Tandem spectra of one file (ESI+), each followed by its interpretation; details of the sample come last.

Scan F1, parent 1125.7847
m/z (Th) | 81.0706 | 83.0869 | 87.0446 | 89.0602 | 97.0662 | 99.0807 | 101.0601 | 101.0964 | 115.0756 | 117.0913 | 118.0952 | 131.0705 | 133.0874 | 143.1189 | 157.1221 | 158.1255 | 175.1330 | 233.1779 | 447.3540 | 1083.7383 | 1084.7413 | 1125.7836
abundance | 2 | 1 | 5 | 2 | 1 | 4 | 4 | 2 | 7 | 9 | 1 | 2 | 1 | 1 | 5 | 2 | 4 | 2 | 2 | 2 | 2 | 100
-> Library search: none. No confident formula. Neutral losses: C3H6 to 1083.7383. By mass alone: 143.1189 C7H15N2O+, 117.0913 C6H13O2+, 115.0756 C6H11O2+, 101.0964 C6H13O+, 101.0601 C5H9O2+, 99.0807 C6H11O+, 89.0602 C4H9O2+, 87.0446 C4H7O2+, 81.0706 C6H9+. Often a marker: 89.0602 (polyethylene glycol unit); isomers are possible. Retention time: 363 s.

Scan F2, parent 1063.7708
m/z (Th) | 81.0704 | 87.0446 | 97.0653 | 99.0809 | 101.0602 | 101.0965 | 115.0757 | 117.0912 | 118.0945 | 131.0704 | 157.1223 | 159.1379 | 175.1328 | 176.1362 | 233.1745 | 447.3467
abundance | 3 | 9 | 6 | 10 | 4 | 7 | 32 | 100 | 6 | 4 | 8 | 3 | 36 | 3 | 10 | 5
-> Tentatively CC(O)COC(C)COC(C)COC(C)COC(C)COC(C)COC(C)COC(C)COC(C)COC(C)COC(C)COC(C)COC(C)COC(C)COC(C)COC(C)COC(C)COC(C)CO (C54H110O19, [M+H]+). Class: Organooxygen compounds. Estimated probability 0.52. Retention time: 338 s.
Annotated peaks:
m/z 87.0446 C4H7O2+
m/z 97.0653 C6H9O+
m/z 99.0809 C6H11O+
m/z 101.0965 C6H13O+
m/z 115.0757 C6H11O2+
m/z 117.0912 C6H13O2+
m/z 157.1223 C9H17O2+
m/z 175.1328 C9H19O3+
m/z 233.1745 C12H25O4+
m/z 447.3467 C28H47O4+
Structure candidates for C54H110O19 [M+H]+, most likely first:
0.52 CC(O)COC(C)COC(C)COC(C)COC(C)COC(C)COC(C)COC(C)COC(C)COC(C)COC(C)COC(C)COC(C)COC(C)COC(C)COC(C)COC(C)COC(C)CO
0.48 not listed

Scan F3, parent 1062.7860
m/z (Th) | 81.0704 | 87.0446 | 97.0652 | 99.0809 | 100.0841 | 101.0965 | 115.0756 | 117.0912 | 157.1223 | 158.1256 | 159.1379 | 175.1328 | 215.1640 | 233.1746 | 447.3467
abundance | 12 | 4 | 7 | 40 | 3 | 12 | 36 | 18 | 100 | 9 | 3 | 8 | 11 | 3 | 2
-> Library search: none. No confident formula. By mass alone: 117.0912 C6H13O2+, 115.0756 C6H11O2+, 101.0965 C6H13O+, 99.0809 C6H11O+, 97.0652 C6H9O+, 81.0704 C6H9+. Retention time: 356 s.

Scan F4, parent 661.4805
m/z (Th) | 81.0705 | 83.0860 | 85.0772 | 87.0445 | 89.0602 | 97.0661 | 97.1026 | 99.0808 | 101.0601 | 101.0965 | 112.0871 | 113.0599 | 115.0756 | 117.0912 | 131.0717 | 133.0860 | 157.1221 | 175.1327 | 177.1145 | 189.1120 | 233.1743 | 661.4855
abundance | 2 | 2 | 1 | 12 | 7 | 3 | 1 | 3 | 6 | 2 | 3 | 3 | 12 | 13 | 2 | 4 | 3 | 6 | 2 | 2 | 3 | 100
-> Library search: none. No confident formula. By mass alone: 117.0912 C6H13O2+, 115.0756 C6H11O2+, 113.0599 C6H9O2+, 112.0871 C5H10N3+, 101.0965 C6H13O+, 101.0601 C5H9O2+, 99.0808 C6H11O+, 89.0602 C4H9O2+, 87.0445 C4H7O2+, 83.0860 C6H11+, 81.0705 C6H9+. Often a marker: 89.0602 (polyethylene glycol unit); isomers are possible. Retention time: 360 s.

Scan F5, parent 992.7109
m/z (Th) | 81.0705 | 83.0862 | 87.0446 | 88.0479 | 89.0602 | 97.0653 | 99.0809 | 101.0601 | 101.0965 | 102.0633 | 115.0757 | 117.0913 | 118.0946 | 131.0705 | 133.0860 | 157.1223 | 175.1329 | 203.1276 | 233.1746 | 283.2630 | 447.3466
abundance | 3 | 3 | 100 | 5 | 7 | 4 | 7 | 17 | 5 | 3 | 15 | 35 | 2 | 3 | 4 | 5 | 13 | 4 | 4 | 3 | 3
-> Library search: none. No confident formula. By mass alone: 117.0913 C6H13O2+, 115.0757 C6H11O2+, 101.0601 C5H9O2+, 99.0809 C6H11O+, 89.0602 C4H9O2+, 87.0446 C4H7O2+. Retention time: 339 s.

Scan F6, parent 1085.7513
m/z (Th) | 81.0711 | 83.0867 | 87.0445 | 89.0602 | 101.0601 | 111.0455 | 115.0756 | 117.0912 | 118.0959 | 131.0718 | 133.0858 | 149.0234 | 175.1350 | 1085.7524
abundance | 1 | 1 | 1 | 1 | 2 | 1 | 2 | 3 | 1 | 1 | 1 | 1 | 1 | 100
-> Best ion formula, uncertain: C54H110NaO19+. Estimated probability 0.54. Retention time: 338 s.
Annotated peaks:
m/z 83.0867 C6H11+
m/z 87.0445 C4H7O2+
m/z 89.0602 C4H9O2+
m/z 101.0601 C5H9O2+
m/z 115.0756 C6H11O2+
m/z 117.0912 C6H13O2+
m/z 149.0234 C8H5O3+
m/z 1085.7524 C54H110NaO19+ precursor
Structure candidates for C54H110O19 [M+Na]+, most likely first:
0.23 CC(O)COC(C)COC(C)COC(C)COC(C)COC(C)COC(C)COC(C)COC(C)COC(C)COC(C)COC(C)COC(C)COC(C)COC(C)COC(C)COC(C)COC(C)CO
0.77 not listed

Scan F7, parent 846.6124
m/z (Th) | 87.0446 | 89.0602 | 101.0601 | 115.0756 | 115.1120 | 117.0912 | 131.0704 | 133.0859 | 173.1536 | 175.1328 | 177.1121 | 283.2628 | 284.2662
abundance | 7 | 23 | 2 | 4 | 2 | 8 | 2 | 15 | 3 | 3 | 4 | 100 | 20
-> Likely CCCCCCCCCCCCCCCC(=O)OCCOCCOCCOCCOCCOCCOCCOCCOCCOCCOCCOCCOCCO or a close isomer (C42H84O15, [M+NH4]+). Estimated probability 0.73. Retention time: 348 s.
Annotated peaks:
m/z 87.0446 C4H7O2+
m/z 89.0602 C4H9O2+
m/z 117.0912 C6H13O2+
m/z 283.2628 C18H35O2+
Structure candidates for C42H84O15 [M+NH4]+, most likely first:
0.73 CCCCCCCCCCCCCCCC(=O)OCCOCCOCCOCCOCCOCCOCCOCCOCCOCCOCCOCCOCCO
0.27 not listed

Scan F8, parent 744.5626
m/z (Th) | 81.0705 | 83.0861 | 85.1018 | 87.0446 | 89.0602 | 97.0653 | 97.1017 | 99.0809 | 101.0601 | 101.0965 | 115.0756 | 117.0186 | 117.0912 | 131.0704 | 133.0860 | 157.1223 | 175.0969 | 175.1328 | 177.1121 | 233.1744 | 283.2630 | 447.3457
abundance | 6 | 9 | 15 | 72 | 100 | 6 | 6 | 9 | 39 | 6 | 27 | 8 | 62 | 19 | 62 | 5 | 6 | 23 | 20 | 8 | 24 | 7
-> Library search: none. Candidate ion formulas, none certain: C41H78NO10+ (97% of fragment height). Under C41H78NO10+: fragments: 283.2630 C18H35O2+, 233.1744 C12H25O4+, 175.1328 C9H19O3+, 175.0969 C8H15O4+, 157.1223 C9H17O2+, 117.0912 C6H13O2+, 117.0186 C4H5O4+, 115.0756 C6H11O2+, 101.0965 C6H13O+, 101.0601 C5H9O2+, 99.0809 C6H11O+, 97.1017 C7H13+, 97.0653 C6H9O+, 87.0446 C4H7O2+, 85.1018 C6H13+, 83.0861 C6H11+, 81.0705 C6H9+. Retention time: 345 s.

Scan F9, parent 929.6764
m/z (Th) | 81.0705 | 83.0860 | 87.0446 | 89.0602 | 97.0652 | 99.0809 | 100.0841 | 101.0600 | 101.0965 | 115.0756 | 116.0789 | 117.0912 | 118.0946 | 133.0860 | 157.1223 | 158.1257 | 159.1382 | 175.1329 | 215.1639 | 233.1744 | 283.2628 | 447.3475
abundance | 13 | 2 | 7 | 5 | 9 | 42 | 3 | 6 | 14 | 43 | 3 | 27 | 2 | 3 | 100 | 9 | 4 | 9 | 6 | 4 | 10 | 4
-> Best ion formula, uncertain: C48H97O16+. Another ion of the same compound would help confirm this. Estimated probability 0.51. Retention time: 347 s.
Annotated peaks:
m/z 81.0705 C6H9+
m/z 87.0446 C4H7O2+
m/z 89.0602 C4H9O2+
m/z 97.0652 C6H9O+
m/z 99.0809 C6H11O+
m/z 101.0600 C5H9O2+
m/z 101.0965 C6H13O+
m/z 115.0756 C6H11O2+
m/z 117.0912 C6H13O2+
m/z 157.1223 C9H17O2+
m/z 175.1329 C9H19O3+
m/z 215.1639 C12H23O3+
m/z 283.2628 C18H35O2+

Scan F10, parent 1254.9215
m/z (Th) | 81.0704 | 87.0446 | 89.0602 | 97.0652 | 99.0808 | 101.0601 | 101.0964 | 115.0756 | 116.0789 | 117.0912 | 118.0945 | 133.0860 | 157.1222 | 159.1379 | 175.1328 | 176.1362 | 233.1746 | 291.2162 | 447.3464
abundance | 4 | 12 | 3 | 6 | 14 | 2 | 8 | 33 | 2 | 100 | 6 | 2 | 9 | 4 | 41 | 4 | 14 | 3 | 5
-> Likely CC(O)COC(C)COC(C)COC(C)COC(C)COC(C)COC(C)COC(C)COC(C)COC(C)COC(C)COC(C)COC(C)COC(C)COC(C)COC(C)COC(C)COC(C)COC(C)COC(C)COC(C)CO (C63H128O22, [M+NH4]+). Estimated probability 0.76. Retention time: 353 s.
Annotated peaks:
m/z 81.0704 C6H9+
m/z 87.0446 C4H7O2+
m/z 97.0652 C6H9O+
m/z 99.0808 C6H11O+
m/z 101.0964 C6H13O+
m/z 115.0756 C6H11O2+
m/z 117.0912 C6H13O2+
m/z 157.1222 C9H17O2+
m/z 175.1328 C9H19O3+
m/z 233.1746 C12H25O4+
m/z 447.3464 C28H47O4+
Structure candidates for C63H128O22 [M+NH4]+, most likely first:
0.76 CC(O)COC(C)COC(C)COC(C)COC(C)COC(C)COC(C)COC(C)COC(C)COC(C)COC(C)COC(C)COC(C)COC(C)COC(C)COC(C)COC(C)COC(C)COC(C)COC(C)COC(C)CO
0.24 not listed

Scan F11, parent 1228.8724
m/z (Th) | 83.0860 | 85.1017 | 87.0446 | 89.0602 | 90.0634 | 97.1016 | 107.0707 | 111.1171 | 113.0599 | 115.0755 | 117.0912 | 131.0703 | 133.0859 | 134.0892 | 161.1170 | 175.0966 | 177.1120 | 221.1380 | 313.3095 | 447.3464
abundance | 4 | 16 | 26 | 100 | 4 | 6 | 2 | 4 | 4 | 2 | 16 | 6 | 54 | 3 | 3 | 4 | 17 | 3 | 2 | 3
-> C60H126NO23+; most likely C60H122O23 as [M+NH4]+. No structure assigned. Estimated probability 0.75. Retention time: 353 s.
Annotated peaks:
m/z 83.0860 C6H11+
m/z 85.1017 C6H13+
m/z 87.0446 C4H7O2+
m/z 89.0602 C4H9O2+
m/z 97.1016 C7H13+
m/z 117.0912 C6H13O2+
Structure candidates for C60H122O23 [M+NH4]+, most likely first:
0.34 CCCCCCCCCCCCCCCCOCCOCCOCCOCCOCCOCCOCCOCCOCCOCCOCCOCCOCCOCCOCCOCCOCCOCCOCCOCCOCCOCCO
0.03 CCCCCCCCCCCCCCC(C)OCCOCCOCCOCCOCCOCCOCCOCCOCCOCCOCCOCCOCCOCCOCCOCCOCCOCCOCCOCCOCCOCCO (in silico)
0.63 not listed

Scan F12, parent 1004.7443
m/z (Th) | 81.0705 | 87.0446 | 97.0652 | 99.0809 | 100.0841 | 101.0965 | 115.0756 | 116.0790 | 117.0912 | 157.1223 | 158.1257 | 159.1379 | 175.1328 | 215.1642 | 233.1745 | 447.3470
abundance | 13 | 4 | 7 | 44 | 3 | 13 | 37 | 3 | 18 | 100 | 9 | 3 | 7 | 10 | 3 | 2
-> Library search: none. No confident formula. By mass alone: 117.0912 C6H13O2+, 115.0756 C6H11O2+, 101.0965 C6H13O+, 99.0809 C6H11O+, 97.0652 C6H9O+, 81.0705 C6H9+. Retention time: 351 s.

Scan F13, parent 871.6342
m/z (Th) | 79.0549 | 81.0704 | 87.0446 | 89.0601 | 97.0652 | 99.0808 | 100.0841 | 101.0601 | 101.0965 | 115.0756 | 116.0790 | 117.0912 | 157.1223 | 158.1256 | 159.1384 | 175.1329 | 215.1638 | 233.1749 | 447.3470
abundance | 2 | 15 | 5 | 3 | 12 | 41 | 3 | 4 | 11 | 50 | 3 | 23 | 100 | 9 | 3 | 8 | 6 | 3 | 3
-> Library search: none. No confident formula. By mass alone: 117.0912 C6H13O2+, 115.0756 C6H11O2+, 101.0965 C6H13O+, 99.0808 C6H11O+, 97.0652 C6H9O+, 81.0704 C6H9+. Retention time: 342 s.

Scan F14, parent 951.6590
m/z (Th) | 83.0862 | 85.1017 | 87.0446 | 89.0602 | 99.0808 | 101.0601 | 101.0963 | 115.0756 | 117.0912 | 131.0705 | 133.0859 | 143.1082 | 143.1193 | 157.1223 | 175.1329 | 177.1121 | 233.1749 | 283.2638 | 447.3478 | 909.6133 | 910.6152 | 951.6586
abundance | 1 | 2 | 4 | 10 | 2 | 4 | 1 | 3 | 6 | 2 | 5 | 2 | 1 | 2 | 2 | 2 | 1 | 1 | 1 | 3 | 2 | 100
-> Best ion formula, uncertain: C48H96NaO16+. Another ion of the same compound would help confirm this. Estimated probability 0.69. Retention time: 347 s.
Annotated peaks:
m/z 83.0862 C6H11+
m/z 85.1017 C6H13+
m/z 87.0446 C4H7O2+
m/z 89.0602 C4H9O2+
m/z 99.0808 C6H11O+
m/z 101.0601 C5H9O2+
m/z 101.0963 C6H13O+
m/z 115.0756 C6H11O2+
m/z 117.0912 C6H13O2+
m/z 157.1223 C9H17O2+
m/z 175.1329 C9H19O3+
m/z 233.1749 C12H25O4+
m/z 283.2638 C18H35O2+
m/z 447.3478 C28H47O4+
m/z 909.6133 C45H90NaO16+ (loss of C3H6)
m/z 951.6586 C48H96NaO16+ precursor

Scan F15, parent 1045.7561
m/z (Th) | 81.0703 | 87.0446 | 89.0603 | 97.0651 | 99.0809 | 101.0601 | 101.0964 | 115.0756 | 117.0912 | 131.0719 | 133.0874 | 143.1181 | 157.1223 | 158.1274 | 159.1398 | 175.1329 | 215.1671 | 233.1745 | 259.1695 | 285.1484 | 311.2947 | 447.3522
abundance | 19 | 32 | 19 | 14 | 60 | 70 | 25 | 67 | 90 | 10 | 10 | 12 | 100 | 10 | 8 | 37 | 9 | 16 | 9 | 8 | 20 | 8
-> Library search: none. No confident formula. By mass alone: 143.1181 C7H15N2O+, 117.0912 C6H13O2+, 115.0756 C6H11O2+, 101.0964 C6H13O+, 101.0601 C5H9O2+, 99.0809 C6H11O+, 97.0651 C6H9O+, 89.0603 C4H9O2+, 87.0446 C4H7O2+, 81.0703 C6H9+. Often a marker: 89.0603 (polyethylene glycol unit); isomers are possible. Retention time: 360 s.

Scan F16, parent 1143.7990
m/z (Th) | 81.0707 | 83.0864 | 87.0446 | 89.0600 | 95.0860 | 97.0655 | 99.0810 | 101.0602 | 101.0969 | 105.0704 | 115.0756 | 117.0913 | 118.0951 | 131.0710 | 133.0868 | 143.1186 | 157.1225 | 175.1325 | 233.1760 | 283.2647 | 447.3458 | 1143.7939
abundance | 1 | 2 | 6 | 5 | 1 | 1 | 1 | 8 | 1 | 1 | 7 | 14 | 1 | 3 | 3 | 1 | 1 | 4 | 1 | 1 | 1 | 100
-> Tentatively CC(O)COC(C)COC(C)COC(C)COC(C)COC(C)COC(C)COC(C)COC(C)COC(C)COC(C)COC(C)COC(C)COC(C)COC(C)COC(C)COC(C)COC(C)COC(C)CO (C57H116O20, [M+Na]+). Another ion of the same compound would help confirm this. Estimated probability 0.54. Retention time: 345 s.
Annotated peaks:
m/z 81.0707 C6H9+
m/z 83.0864 C6H11+
m/z 87.0446 C4H7O2+
m/z 89.0600 C4H9O2+
m/z 95.0860 C7H11+
m/z 97.0655 C6H9O+
m/z 99.0810 C6H11O+
m/z 101.0602 C5H9O2+
m/z 101.0969 C6H13O+
m/z 105.0704 C8H9+
m/z 115.0756 C6H11O2+
m/z 117.0913 C6H13O2+
m/z 157.1225 C9H17O2+
m/z 175.1325 C9H19O3+
m/z 233.1760 C12H25O4+
m/z 283.2647 C18H35O2+
m/z 1143.7939 C57H116NaO20+ precursor

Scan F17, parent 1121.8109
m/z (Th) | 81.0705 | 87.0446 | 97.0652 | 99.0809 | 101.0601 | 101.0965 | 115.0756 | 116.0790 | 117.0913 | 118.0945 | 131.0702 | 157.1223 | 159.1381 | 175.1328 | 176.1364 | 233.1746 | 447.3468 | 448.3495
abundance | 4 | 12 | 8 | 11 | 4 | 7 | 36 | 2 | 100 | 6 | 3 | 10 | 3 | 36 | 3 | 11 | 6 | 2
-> Best ion formula, uncertain: C57H117O20+. Another ion of the same compound would help confirm this. Estimated probability 0.80. Retention time: 343 s.
Annotated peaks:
m/z 87.0446 C4H7O2+
m/z 97.0652 C6H9O+
m/z 99.0809 C6H11O+
m/z 101.0601 C5H9O2+
m/z 101.0965 C6H13O+
m/z 115.0756 C6H11O2+
m/z 117.0913 C6H13O2+
m/z 157.1223 C9H17O2+
m/z 175.1328 C9H19O3+
m/z 233.1746 C12H25O4+
m/z 447.3468 C28H47O4+

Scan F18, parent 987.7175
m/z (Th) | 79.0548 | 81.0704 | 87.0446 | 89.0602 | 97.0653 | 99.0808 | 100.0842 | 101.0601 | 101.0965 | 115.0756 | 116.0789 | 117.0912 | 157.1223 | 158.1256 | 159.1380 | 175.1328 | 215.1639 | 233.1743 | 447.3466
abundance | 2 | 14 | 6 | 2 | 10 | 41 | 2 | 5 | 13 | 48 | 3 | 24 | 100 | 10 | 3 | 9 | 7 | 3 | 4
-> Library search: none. No confident formula. By mass alone: 117.0912 C6H13O2+, 115.0756 C6H11O2+, 101.0965 C6H13O+, 101.0601 C5H9O2+, 99.0808 C6H11O+, 97.0653 C6H9O+, 87.0446 C4H7O2+, 81.0704 C6H9+. Retention time: 352 s.

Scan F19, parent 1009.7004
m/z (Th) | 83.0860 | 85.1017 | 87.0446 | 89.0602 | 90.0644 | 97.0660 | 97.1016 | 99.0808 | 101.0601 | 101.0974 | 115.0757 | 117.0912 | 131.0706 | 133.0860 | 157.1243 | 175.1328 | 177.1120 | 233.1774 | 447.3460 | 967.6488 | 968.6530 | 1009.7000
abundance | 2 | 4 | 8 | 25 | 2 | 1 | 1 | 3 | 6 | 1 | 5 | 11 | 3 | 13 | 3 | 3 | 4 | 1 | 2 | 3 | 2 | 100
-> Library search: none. No confident formula. By mass alone: 117.0912 C6H13O2+, 115.0757 C6H11O2+, 101.0601 C5H9O2+, 99.0808 C6H11O+, 97.1016 C7H13+, 89.0602 C4H9O2+, 87.0446 C4H7O2+, 85.1017 C6H13+, 83.0860 C6H11+. Often a marker: 89.0602 (polyethylene glycol unit); isomers are possible. Retention time: 352 s.

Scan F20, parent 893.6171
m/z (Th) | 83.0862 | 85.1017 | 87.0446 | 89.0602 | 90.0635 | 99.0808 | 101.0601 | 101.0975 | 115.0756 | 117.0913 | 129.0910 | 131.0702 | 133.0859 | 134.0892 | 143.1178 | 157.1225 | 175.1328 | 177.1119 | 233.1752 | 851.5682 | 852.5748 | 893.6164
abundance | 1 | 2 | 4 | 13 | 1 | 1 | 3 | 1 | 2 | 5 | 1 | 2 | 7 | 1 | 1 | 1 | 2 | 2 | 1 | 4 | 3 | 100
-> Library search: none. No confident formula. By mass alone: 157.1225 C9H17O2+, 117.0913 C6H13O2+, 115.0756 C6H11O2+, 101.0601 C5H9O2+, 99.0808 C6H11O+, 89.0602 C4H9O2+, 87.0446 C4H7O2+, 85.1017 C6H13+, 83.0862 C6H11+. Often a marker: 89.0602 (polyethylene glycol unit); isomers are possible. Retention time: 343 s.

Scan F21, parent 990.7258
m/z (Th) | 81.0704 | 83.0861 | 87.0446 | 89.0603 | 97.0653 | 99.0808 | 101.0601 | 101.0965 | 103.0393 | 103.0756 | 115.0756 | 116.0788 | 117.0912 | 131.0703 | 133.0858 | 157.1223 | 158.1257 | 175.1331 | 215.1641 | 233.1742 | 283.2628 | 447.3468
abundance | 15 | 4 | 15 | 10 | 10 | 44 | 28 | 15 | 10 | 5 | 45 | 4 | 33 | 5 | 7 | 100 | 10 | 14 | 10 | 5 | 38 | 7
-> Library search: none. No confident formula. By mass alone: 117.0912 C6H13O2+, 115.0756 C6H11O2+, 103.0756 C5H11O2+, 103.0393 C4H7O3+, 101.0965 C6H13O+, 101.0601 C5H9O2+, 99.0808 C6H11O+, 97.0653 C6H9O+, 89.0603 C4H9O2+, 87.0446 C4H7O2+, 81.0704 C6H9+. Retention time: 346 s.

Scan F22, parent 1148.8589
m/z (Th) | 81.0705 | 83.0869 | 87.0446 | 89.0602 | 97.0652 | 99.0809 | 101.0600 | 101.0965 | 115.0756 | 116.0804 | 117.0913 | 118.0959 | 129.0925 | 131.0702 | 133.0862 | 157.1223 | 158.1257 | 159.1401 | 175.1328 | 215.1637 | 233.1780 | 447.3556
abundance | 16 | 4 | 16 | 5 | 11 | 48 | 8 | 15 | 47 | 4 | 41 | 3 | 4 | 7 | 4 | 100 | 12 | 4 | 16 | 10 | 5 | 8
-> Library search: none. No confident formula. By mass alone: 117.0913 C6H13O2+, 115.0756 C6H11O2+, 101.0965 C6H13O+, 101.0600 C5H9O2+, 99.0809 C6H11O+, 97.0652 C6H9O+, 89.0602 C4H9O2+, 87.0446 C4H7O2+, 81.0705 C6H9+. Retention time: 364 s.

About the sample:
Listed for the study as a whole: Homo sapiens, environmental samples
Instrument: Orbitrap (Q-Exactive)
Study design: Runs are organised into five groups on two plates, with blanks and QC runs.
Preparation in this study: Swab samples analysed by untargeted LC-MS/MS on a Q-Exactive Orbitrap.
Material: swab
